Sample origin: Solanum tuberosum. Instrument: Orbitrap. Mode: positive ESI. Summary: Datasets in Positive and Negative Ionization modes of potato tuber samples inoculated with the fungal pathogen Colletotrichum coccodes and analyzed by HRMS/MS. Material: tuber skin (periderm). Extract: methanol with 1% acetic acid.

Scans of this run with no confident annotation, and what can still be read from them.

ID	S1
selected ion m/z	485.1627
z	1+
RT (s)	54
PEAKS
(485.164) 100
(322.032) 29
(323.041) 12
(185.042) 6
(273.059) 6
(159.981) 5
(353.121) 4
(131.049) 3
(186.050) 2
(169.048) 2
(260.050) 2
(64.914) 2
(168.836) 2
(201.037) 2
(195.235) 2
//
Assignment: Losses from the precursor: C5H8O4 to 353.121. Ion formula C20H30NaO12+; adduct and structure open. Another ion of the same compound would help confirm this.

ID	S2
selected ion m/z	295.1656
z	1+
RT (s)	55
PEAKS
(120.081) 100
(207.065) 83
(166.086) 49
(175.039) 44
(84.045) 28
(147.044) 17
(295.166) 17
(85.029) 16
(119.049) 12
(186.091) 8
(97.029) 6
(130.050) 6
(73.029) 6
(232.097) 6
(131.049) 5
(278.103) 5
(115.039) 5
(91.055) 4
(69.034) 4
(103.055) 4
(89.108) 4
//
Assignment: [M+H]+ of C15H22N2O4, probably Sinapoylputrescine, COc1cc(C=CC(=O)NCCCCN)cc(OC)c1O. Confidence 0.72.
Structure candidates for C15H22N2O4 [M+H]+, most likely first: Sinapoylputrescine, COc1cc(C=CC(=O)NCCCCN)cc(OC)c1O, p=0.72; something else, p=0.28

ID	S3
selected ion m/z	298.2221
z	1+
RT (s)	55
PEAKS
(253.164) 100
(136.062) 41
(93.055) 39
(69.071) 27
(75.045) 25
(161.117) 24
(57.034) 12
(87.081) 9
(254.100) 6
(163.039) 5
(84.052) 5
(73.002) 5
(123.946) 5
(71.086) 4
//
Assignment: Losses from the precursor: C2H7N to 253.164. Fragment formulas: 253.164 C11H25O6+, 93.055 C3H9O3+. Tentative composition C13H32NO6+. Confidence 0.53.

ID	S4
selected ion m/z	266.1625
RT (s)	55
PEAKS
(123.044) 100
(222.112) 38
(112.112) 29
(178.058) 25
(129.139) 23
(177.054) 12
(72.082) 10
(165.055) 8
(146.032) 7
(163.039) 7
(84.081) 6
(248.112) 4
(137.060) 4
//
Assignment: Small ions: 129.139 C7H17N2+, 112.112 C7H14N+, 84.081 C5H10N+, 72.082 C4H10N+. No formula scored well. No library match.

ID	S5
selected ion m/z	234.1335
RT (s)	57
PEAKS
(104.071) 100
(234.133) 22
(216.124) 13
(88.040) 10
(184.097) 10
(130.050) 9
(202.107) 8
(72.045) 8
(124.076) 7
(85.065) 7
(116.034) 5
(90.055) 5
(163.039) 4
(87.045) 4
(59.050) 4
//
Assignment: Losses from the precursor: H2O to 216.124. [M+H]+ of C10H19NO5; best candidate, uncertain: Methyl pantothenate, COC(=O)CCNC(=O)C(O)C(C)(C)CO. Likely class: Carboxylic acids and derivatives. Confidence 0.64.
Structure candidates for C10H19NO5 [M+H]+, most likely first: Methyl pantothenate, COC(=O)CCNC(=O)C(O)C(C)(C)CO, p=0.64; something else, p=0.36

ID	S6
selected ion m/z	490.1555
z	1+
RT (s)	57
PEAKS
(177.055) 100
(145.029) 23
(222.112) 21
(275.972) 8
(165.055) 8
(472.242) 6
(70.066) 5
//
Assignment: Assigned ions: 177.055 C10H9O3+, 145.029 C9H5O2+. C20H28NO13+; most likely C20H24O13 as [M+NH4]+. No structure assigned. Confidence 0.79.
Structure candidates for C20H24O13 [M+NH4]+, most likely first: COc1cc(C=CC(=O)OCC2OC(OC(CC(=O)O)C(=O)O)C(O)C(O)C2O)ccc1O (in silico), p=0.13; COc1cc(C=CC(=O)OCC2OC(OC(C)(C(=O)O)C(=O)O)C(O)C(O)C2O)ccc1O (in silico), p=0.03; something else, p=0.84

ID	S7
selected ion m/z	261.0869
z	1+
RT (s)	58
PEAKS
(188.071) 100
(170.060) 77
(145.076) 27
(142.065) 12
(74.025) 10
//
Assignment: Main product ions: 188.071 C11H10NO2+, 170.060 C11H8NO+, 145.076 C9H9N2+, 142.065 C10H8N+. [M+H]+ of C13H12N2O4, probably O=C(O)C1Cc2c([nH]c3ccccc23)C(C(=O)O)N1. Confidence 0.73.
Structure candidates for C13H12N2O4 [M+H]+, most likely first: O=C(O)C1Cc2c([nH]c3ccccc23)C(C(=O)O)N1, p=0.73; something else, p=0.27

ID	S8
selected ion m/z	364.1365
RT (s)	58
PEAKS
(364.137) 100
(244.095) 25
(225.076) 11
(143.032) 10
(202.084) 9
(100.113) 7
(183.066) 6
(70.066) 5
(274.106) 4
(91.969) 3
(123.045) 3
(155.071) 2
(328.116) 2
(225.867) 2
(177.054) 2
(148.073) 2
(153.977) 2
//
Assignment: Losses from the precursor: C6H10O5 to 202.084. Assigned ions: 244.095 C12H15NNaO3+, 225.076 C11H13O5+, 202.084 C10H13NNaO2+, 183.066 C9H11O4+, 143.032 C4H8NaO4+, 100.113 C6H14N+. Tentative composition C16H23NNaO7+. Confidence 0.70.
Structure candidates for C16H23NO7 [M+Na]+, most likely first: COc1cc(C=CCNC(C=O)C(O)C(O)C(O)CO)ccc1O, p=0.19; something else, p=0.81

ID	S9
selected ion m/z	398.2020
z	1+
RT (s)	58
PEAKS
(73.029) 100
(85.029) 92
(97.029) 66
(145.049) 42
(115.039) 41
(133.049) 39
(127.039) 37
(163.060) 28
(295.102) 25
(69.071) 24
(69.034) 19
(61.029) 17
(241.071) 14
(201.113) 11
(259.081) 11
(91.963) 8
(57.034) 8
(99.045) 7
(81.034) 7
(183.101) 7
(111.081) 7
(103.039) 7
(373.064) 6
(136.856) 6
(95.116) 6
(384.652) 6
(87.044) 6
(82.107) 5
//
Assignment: Peaks explained: 145.049 C6H9O4+, 133.049 C5H9O4+, 115.039 C5H7O3+, 97.029 C5H5O2+, 85.029 C4H5O2+, 73.029 C3H5O2+. Tentatively C=C(C)CCOC1OC(COC2OCC(O)C(O)C2O)C(O)C(O)C1O or a related isomer (C16H28O10, [M+NH4]+). Likely class: Fatty Acyls. Confidence 0.52.

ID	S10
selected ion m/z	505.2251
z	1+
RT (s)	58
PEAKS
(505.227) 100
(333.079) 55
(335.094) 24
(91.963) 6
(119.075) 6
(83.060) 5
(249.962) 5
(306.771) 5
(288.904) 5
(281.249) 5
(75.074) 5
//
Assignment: Fragments: 335.094 C11H20NaO10+, 333.079 C11H18NaO10+, 281.249 C18H33O2+. Tentative composition C21H38NaO12+. Confidence 0.72.

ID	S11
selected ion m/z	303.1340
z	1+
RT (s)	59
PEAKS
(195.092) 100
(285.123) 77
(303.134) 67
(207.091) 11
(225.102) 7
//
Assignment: Losses from the precursor: H2O to 285.123. Fragment formulas: 285.123 C16H17N2O3+, 195.092 C13H11N2+. [M+H]+ of C16H18N2O4; best candidate, uncertain: Aspergillspin B, OCC(O)C(O)CC(O)c1nccc2c1[nH]c1ccccc12. Likely class: Harmala alkaloids. Confidence 0.61.
Structure candidates for C16H18N2O4 [M+H]+, most likely first: Aspergillspin B, OCC(O)C(O)CC(O)c1nccc2c1[nH]c1ccccc12, p=0.61; something else, p=0.39

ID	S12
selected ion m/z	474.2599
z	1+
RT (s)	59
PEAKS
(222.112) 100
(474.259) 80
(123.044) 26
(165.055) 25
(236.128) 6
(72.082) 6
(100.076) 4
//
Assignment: Peaks explained: 222.112 C12H16NO3+, 123.044 C7H7O2+. [M+H]+ of C25H35N3O6, probably Di-dihydrocaffeoyl spermidine, O=C(CCc1ccc(O)c(O)c1)NCCCCNCCCNC(=O)CCc1ccc(O)c(O)c1. Confidence 0.82.
Structure candidates for C25H35N3O6 [M+H]+, most likely first: Di-dihydrocaffeoyl spermidine, O=C(CCc1ccc(O)c(O)c1)NCCCCNCCCNC(=O)CCc1ccc(O)c(O)c1, p=0.82; NCCCCN(CCCNC(=O)CCc1ccc(O)c(O)c1)C(=O)CCc1ccc(O)c(O)c1, p=0.06; NCCCNCCCCN(C(=O)CCc1ccc(O)c(O)c1)C(=O)CCc1ccc(O)c(O)c1, p=0.03; NCCCN(CCCCNC(=O)CCc1ccc(O)c(O)c1)C(=O)CCc1ccc(O)c(O)c1, p=0.03; something else, p=0.06

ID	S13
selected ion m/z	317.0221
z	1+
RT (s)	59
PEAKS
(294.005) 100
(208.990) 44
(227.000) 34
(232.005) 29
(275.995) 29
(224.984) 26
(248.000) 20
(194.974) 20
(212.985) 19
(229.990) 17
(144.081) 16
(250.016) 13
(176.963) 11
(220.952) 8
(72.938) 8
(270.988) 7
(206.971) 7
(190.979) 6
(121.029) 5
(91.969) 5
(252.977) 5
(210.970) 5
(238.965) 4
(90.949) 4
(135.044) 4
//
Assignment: Likely iron adduct ion: FeC13H13N2O4+. Confidence 0.85.

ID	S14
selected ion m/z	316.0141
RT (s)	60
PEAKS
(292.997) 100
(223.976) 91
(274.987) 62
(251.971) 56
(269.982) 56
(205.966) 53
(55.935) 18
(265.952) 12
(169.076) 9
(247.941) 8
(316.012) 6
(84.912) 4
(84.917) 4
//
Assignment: Reads as inorganic or metal-containing ion. Confidence 0.80.

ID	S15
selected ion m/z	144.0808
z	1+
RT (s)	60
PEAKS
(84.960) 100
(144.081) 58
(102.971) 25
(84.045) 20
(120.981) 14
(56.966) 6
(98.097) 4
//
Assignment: Tentative composition C10H10N+. Some main peaks are unassigned, so the spectrum may be mixed.

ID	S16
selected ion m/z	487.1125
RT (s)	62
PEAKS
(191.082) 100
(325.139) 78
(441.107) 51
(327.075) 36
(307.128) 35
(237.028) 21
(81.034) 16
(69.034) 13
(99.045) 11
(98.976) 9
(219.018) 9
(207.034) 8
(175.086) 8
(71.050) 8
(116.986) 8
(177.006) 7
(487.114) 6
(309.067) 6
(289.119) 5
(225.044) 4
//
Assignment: Losses from the precursor: CH2O2 to 441.107. Small ions: 99.045 C5H7O2+, 81.034 C5H5O+, 71.050 C4H7O+, 69.034 C4H5O+. Formula candidates: C18H23N4O10S+ 0.33. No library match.

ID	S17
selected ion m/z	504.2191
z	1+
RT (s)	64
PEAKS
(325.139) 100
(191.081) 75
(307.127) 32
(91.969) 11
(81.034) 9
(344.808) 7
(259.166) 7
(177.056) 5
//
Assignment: Tentative composition C21H34N3O11+. Another ion of the same compound would help confirm this. Confidence 0.87.

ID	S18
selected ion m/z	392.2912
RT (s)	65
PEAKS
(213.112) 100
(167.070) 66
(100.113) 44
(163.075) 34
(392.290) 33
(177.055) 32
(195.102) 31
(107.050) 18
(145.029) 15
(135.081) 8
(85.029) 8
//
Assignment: Fragment formulas: 195.102 C11H15O3+, 177.055 C10H9O3+, 167.070 C9H11O3+, 163.075 C10H11O2+, 107.050 C7H7O+, 100.113 C6H14N+. C22H38N3O3+; most likely C22H37N3O3 as [M+H]+. No structure assigned. Confidence 0.82.
Structure candidates for C22H37N3O3 [M+H]+, most likely first: COc1cc(C=CC(=O)N(CCCCN(C)C)CCCCN(C)C)ccc1O (in silico), p=0.19; something else, p=0.81

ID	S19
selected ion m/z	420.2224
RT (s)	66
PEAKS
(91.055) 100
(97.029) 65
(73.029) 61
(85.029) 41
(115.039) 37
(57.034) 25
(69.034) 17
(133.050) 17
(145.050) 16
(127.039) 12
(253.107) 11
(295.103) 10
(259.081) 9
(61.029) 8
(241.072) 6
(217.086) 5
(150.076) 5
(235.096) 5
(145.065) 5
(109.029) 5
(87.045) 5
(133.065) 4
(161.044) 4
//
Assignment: Assigned ions: 97.029 C5H5O2+, 91.055 C7H7+. C19H34NO9+; most likely C19H30O9 as [M+NH4]+. No structure assigned. Confidence 0.80.
